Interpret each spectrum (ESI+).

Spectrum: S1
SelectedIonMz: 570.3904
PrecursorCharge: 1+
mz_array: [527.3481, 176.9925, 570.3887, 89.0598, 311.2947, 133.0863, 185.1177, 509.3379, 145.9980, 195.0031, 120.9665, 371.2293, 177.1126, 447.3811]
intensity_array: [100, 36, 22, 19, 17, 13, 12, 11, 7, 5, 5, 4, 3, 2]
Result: A weak lead: LPE O-24:2, C29H58NO6P, [M+Na]+.

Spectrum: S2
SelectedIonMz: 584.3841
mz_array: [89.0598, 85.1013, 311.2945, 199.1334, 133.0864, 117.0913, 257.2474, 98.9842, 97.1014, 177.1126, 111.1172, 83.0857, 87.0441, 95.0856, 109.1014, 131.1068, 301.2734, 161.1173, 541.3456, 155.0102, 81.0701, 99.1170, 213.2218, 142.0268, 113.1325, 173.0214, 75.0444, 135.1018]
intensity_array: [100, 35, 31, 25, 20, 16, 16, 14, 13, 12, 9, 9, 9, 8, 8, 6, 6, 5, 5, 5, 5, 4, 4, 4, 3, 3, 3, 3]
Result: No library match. Candidate ion formulas, none certain: C28H60NO7P2+ 0.24. Small ions: 133.0864 C6H13O3+, 117.0913 C6H13O2+, 111.1172 C8H15+, 97.1014 C7H13+, 89.0598 C4H9O2+, 87.0441 C4H7O2+, 85.1013 C6H13+, 83.0857 C6H11+.

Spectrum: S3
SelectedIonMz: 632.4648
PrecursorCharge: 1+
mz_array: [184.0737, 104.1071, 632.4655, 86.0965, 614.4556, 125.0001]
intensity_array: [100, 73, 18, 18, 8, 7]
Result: Likely the lipid LPC 26:2 (C34H66NO7P, [M+H]+).

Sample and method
Mass spectrometer: Q Exactive
Preparation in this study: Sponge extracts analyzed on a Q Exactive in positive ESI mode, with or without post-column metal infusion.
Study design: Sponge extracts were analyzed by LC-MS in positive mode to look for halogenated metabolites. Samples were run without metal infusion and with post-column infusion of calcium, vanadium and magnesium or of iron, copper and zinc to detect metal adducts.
Sample: method: positive mode, no metal infusion; material: sponge extract
Project: 06102022 QE pos-mode
